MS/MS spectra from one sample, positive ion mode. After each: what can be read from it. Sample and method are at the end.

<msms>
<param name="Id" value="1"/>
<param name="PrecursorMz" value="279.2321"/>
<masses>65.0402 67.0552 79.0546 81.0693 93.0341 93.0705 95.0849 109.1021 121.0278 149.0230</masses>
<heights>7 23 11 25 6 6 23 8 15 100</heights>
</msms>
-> Composition C18H31O2+; not identified further. Some main peaks are unassigned, so the spectrum may be mixed. Retention 7.2 min.

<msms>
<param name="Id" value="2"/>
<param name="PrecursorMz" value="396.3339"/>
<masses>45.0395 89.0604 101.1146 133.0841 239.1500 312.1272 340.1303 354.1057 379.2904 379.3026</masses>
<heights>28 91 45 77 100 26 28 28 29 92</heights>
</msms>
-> Best ion formula, uncertain: C20H46NO6+. Retention 7.2 min.
Assigned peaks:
- 379.3026: C20H43O6+ (loss of NH3)
- 239.1500: C10H23O6+
- 89.0604: C4H9O2+

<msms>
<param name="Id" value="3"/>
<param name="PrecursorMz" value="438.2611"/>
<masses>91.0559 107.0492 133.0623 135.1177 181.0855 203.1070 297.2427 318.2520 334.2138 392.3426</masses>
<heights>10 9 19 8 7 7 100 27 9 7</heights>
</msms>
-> Best ion formula, uncertain: C22H41KNO5+. Another ion of the same compound would help confirm this. Retention 7.2 min.
Assigned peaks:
- 334.2138: C18H33KNO2+
- 297.2427: C18H33O3+
- 203.1070: C13H15O2+
- 181.0855: C10H13O3+
- 135.1177: C10H15+
- 107.0492: C7H7O+
- 91.0559: C7H7+

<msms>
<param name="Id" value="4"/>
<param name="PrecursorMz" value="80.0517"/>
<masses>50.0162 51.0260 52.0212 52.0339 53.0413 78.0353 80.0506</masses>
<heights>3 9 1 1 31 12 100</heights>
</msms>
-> Composition C5H6N+; not identified further. Retention 7.2 min.

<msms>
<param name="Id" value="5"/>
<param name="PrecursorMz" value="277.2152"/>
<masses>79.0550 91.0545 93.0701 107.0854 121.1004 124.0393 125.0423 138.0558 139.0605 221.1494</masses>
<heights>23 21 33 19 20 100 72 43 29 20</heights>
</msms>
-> Best ion formula, uncertain: C18H29O2+. Retention 7.2 min.

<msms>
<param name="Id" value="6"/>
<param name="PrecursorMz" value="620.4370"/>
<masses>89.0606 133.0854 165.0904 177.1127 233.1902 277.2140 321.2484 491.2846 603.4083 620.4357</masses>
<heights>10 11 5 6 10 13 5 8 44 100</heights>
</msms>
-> [M+NH4]+ of C32H58O10; a weak lead is Igepal CA, CC(C)(C)CC(C)(C)c1ccc(OCCOCCOCCOCCOCCOCCOCCOCCOCCO)cc1 or something close to it. Retention 7.1 min.
Assigned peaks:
- 620.4357: C32H62NO10+ precursor
- 603.4083: C32H59O10+ (loss of NH3)
- 491.2846: C24H43O10+
- 277.2140: C18H29O2+
- 233.1902: C16H25O+
- 177.1127: C8H17O4+
- 165.0904: C10H13O2+
- 133.0854: C6H13O3+
- 89.0606: C4H9O2+
Structure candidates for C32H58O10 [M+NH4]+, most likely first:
- Igepal CA, CC(C)(C)CC(C)(C)c1ccc(OCCOCCOCCOCCOCCOCCOCCOCCOCCO)cc1 41%
- CCCCCCCCc1ccc(OCCOCCOCCOCCOCCOCCOCCOCCOCCO)cc1 8%
- other 51%

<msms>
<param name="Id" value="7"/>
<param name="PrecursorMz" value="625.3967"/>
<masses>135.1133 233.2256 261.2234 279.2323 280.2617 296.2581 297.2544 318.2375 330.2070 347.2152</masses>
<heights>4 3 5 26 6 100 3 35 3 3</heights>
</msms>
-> Best ion formula, uncertain: C32H58NaO10+. Another ion of the same compound would help confirm this. Retention 7.1 min.

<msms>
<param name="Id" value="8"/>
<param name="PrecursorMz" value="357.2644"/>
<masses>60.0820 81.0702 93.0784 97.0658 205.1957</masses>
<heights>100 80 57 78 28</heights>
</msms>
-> Likely formula C18H38O5 ([M+Na]+, ion C18H38NaO5+). Likely class: Organooxygen compounds. Another ion of the same compound would help confirm this. Retention 7.2 min.
Assigned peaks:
- 205.1957: C15H25+
- 97.0658: C6H9O+
- 81.0702: C6H9+

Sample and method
Source given for the study: unidentified soil organisms
Instrument: TripleTOF 5600
Material: soil
Method: positive mode, TripleTOF 5600
Dataset: Nitrogen deposition soil samples
